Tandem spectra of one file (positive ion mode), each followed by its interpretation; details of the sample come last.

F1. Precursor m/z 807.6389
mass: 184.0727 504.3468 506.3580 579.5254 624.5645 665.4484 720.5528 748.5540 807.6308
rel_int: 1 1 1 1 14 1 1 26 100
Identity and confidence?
Composition C45H89N2NaO6P+; not identified further. Observed at 431 s.

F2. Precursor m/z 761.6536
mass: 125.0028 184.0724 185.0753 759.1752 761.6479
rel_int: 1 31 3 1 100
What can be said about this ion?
C43H90N2O6P+; most likely C43H89N2O6P as [M+H]+. No structure assigned. Confidence 0.88. Observed at 444 s.
Assigned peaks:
- m/z 184.0724 C5H15NO4P+
- m/z 761.6479 C43H90N2O6P+ (precursor)

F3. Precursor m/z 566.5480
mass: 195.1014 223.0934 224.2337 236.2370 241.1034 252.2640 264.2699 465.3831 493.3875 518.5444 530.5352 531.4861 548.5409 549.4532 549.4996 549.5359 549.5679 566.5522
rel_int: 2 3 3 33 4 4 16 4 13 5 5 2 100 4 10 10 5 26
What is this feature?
Tentative formulas, best first: C36H72NO3+ (score 0.94, explains 46%). Top candidate: [M+H]+ of C36H71NO3. Under C36H72NO3+: main product ions: 548.5409 C36H70NO2+, 264.2699 C18H34N+, 236.2370 C16H30N+. Observed at 450 s.

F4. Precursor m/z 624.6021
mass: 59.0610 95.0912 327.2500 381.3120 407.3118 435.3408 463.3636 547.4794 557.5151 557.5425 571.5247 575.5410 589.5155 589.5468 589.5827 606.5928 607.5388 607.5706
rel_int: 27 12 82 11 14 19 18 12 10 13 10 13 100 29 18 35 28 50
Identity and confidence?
Mass differences fit H2O to 606.5928. Small ions: 59.0610 C2H7N2+. Observed at 451 s.

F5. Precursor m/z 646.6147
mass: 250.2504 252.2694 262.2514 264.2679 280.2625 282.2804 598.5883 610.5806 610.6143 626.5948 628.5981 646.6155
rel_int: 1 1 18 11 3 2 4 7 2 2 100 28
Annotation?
Composition C42H80NO3+; not identified further. Observed at 489 s.

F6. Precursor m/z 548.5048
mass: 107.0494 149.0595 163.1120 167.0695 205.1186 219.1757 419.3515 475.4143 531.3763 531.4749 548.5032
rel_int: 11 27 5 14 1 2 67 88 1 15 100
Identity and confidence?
[M+NH4]+ of C35H62O3; probably Irganox 1076, CCCCCCCCCCCCCCCCCCOC(=O)CCc1cc(C(C)(C)C)c(O)c(C(C)(C)C)c1 or a near isomer. Likely class: Fatty Acyls. Confidence 0.77. Observed at 495 s.
Assigned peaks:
- m/z 107.0494 C7H7O+
- m/z 149.0595 C9H9O2+
- m/z 163.1120 C11H15O+
- m/z 167.0695 C9H11O3+
- m/z 419.3515 C27H47O3+ loss of C8H19N
- m/z 475.4143 C31H55O3+ loss of C4H11N
- m/z 531.4749 C35H63O3+ loss of NH3
- m/z 548.5032 C35H66NO3+ (precursor)
Candidates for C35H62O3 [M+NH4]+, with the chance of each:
- Irganox 1076, CCCCCCCCCCCCCCCCCCOC(=O)CCc1cc(C(C)(C)C)c(O)c(C(C)(C)C)c1, p=77%
- octadecyl 3-(2,3-ditert-butyl-4-hydroxyphenyl)propanoate, CCCCCCCCCCCCCCCCCCOC(=O)CCc1ccc(O)c(C(C)(C)C)c1C(C)(C)C, p=3%
- not listed, p=20%

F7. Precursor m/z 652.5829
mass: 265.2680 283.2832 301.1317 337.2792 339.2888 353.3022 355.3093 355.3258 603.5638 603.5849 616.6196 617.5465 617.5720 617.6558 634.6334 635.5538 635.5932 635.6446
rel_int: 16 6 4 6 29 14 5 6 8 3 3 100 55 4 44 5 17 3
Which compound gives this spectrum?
Tentative composition C40H78NO5+. Likely class: Glycerolipids. Confidence 0.76. Observed at 501 s.
Assigned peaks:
- m/z 339.2888 C21H39O3+
- m/z 617.5465 C40H73O4+ loss of H2O + NH3
- m/z 617.5720 C40H75NO3+•

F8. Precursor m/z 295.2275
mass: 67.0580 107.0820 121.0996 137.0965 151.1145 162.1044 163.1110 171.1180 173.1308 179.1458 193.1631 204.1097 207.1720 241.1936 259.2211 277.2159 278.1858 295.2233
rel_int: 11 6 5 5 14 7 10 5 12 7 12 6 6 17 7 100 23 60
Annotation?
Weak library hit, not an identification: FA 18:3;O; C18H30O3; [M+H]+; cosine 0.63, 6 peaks. Tentative formulas, best first: C18H31O3+ (score 0.94, explains 45%). Top candidate: [M+H]+ of C18H30O3. Under C18H31O3+: fragment formulas: 277.2159 C18H29O2+, 241.1936 C18H25+, 163.1110 C11H15O+, 137.0965 C9H13O+. Mass differences fit H2O to 277.2159. Observed at 514 s.

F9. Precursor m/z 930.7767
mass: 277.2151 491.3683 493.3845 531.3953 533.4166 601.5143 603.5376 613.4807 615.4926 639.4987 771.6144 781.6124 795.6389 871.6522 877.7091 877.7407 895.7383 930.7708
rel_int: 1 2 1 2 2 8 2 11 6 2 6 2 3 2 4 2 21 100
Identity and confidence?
C57H104NO8+; most likely C57H100O8 as [M+NH4]+. No structure assigned. Confidence 0.89. Observed at 518 s.
Assigned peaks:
- m/z 277.2151 C18H29O2+
- m/z 491.3683 C37H47+
- m/z 493.3845 C37H49+
- m/z 533.4166 C33H57O5+
- m/z 603.5376 C39H71O4+
- m/z 613.4807 C39H65O5+
- m/z 771.6144 C48H83O7+ loss of C9H21NO
- m/z 877.7407 C53H99NO8+•
- m/z 895.7383 C57H99O7+ loss of H2O + NH3
- m/z 930.7708 C57H104NO8+ (precursor)

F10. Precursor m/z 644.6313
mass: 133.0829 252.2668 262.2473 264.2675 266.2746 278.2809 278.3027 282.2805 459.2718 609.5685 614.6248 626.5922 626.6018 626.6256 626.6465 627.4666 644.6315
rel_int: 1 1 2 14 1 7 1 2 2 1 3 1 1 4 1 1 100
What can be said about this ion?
Composition C43H82NO2+; not identified further. A better scan would help confirm this. Confidence 0.96. Observed at 522 s.
Assigned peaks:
- m/z 264.2675 C18H34N+
- m/z 282.2805 C18H36NO+
- m/z 614.6248 C42H80NO+ loss of CH2O
- m/z 626.6256 C43H80NO+ loss of H2O
- m/z 644.6315 C43H82NO2+ (precursor)

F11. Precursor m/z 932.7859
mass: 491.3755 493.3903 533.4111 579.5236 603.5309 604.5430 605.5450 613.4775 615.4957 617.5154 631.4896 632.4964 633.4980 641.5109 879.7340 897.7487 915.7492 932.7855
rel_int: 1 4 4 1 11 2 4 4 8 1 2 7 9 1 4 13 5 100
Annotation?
Tentative composition C57H106NO8+. Confidence 0.65. Observed at 541 s.
Assigned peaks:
- m/z 493.3903 C30H53O5+
- m/z 603.5309 C39H71O4+
- m/z 604.5430 C39H72O4+•
- m/z 615.4957 C39H67O5+
- m/z 617.5154 C39H69O5+
- m/z 631.4896 C39H67O6+
- m/z 633.4980 C38H67NO6+•
- m/z 897.7487 C57H101O7+ loss of H2O + NH3
- m/z 932.7855 C57H106NO8+ (precursor)

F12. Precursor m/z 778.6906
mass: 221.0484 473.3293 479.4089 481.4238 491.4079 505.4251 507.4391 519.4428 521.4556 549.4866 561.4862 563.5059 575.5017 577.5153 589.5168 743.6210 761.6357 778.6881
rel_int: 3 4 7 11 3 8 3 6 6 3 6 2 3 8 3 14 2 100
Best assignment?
Composition C48H92NO6+; not identified further. Confidence 1.00. Observed at 586 s.
Assigned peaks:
- m/z 479.4089 C30H55O4+
- m/z 481.4238 C30H57O4+
- m/z 491.4079 C31H55O4+
- m/z 505.4251 C32H57O4+
- m/z 507.4391 C32H59O4+
- m/z 519.4428 C33H59O4+
- m/z 521.4556 C33H61O4+
- m/z 549.4866 C35H65O4+
- m/z 561.4862 C36H65O4+
- m/z 563.5059 C36H67O4+
- m/z 575.5017 C37H67O4+
- m/z 577.5153 C37H69O4+
- m/z 589.5168 C38H69O4+ loss of C10H23NO2
- m/z 778.6881 C48H92NO6+ (precursor)

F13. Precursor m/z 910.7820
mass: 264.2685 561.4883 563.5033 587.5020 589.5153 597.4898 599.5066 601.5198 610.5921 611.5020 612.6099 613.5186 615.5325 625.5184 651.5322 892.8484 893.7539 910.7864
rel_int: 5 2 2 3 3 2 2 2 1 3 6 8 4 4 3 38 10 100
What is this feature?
Composition C58H104NO6+; not identified further. Observed at 612 s.

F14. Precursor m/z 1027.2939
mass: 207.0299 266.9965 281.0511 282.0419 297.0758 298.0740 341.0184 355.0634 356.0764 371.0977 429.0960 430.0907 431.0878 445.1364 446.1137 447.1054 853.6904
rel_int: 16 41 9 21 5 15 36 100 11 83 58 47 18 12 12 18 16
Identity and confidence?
Likely siloxane background ion. Confidence 0.95. Observed at 623 s.

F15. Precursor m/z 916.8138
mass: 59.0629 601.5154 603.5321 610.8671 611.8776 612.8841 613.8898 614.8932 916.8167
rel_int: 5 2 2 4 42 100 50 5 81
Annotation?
Tentative composition C58H108NO6+. What was isolated is the M+2 isotope of that ion. Observed at 627 s.

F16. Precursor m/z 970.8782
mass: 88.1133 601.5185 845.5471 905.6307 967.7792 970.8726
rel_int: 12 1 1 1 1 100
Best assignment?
Tentative composition C62H116NO6+. A better scan would help confirm this. Observed at 631 s.

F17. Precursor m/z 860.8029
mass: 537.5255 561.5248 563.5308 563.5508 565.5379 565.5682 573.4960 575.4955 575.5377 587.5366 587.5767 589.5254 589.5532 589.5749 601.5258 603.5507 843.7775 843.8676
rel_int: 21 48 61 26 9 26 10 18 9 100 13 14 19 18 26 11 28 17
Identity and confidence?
Tentative composition C55H106NO5+. A better scan would help confirm this. Confidence 0.86. Observed at 650 s.
Assigned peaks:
- m/z 537.5255 C35H69O3+
- m/z 561.5248 C37H69O3+
- m/z 575.5377 C38H71O3+
- m/z 587.5366 C39H71O3+
- m/z 587.5767 C40H75O2+
- m/z 589.5532 C39H73O3+
- m/z 843.7775 C55H103O5+ loss of NH3

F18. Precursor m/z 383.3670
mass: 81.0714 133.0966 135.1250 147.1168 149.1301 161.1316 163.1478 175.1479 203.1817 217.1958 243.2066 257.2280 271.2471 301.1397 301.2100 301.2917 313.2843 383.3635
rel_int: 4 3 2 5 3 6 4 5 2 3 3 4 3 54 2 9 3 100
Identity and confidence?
Small ions: 163.1478 C12H19+, 147.1168 C11H15+, 133.0966 C5H13N2O2+. Observed at 670 s.

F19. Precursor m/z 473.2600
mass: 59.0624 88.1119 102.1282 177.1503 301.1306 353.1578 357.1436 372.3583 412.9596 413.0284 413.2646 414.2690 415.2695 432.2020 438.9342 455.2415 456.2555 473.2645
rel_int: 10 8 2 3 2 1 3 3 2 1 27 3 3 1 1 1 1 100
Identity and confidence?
Small ions: 102.1282 C6H16N+, 88.1119 C5H14N+. Observed at 675 s.

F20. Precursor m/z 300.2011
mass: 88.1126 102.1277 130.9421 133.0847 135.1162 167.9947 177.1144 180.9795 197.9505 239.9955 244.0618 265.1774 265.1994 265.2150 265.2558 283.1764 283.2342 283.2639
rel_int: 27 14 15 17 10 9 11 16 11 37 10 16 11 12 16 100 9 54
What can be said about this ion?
Small ions: 102.1277 C6H16N+, 88.1126 C5H14N+. Observed at 709 s.

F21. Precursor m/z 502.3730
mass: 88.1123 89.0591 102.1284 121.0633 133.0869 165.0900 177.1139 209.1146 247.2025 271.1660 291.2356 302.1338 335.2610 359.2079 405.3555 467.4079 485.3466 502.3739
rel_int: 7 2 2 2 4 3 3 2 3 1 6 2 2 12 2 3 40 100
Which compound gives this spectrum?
C27H52NO7+; most likely C27H48O7 as [M+NH4]+. No structure assigned. Confidence 0.86. Observed at 741 s.
Assigned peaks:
- m/z 165.0900 C10H13O2+
- m/z 359.2079 C18H31O7+ loss of C9H21N
- m/z 405.3555 C23H49O5+ loss of C4H3NO2
- m/z 485.3466 C27H49O7+ loss of NH3
- m/z 502.3739 C27H52NO7+ (precursor)
Candidates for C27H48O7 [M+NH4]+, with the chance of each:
- CCCCCCC(C)(C)c1ccc(OCCOCCOCCOCCOCCOCCO)cc1, p=13%
- CCCCCCCCCc1ccc(OCCOCCOCCOCCOCCOCCO)cc1, p=12%
- not listed, p=75%

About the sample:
Run type: pooled QC
Method: positive mode QTOF lipidomics
Title: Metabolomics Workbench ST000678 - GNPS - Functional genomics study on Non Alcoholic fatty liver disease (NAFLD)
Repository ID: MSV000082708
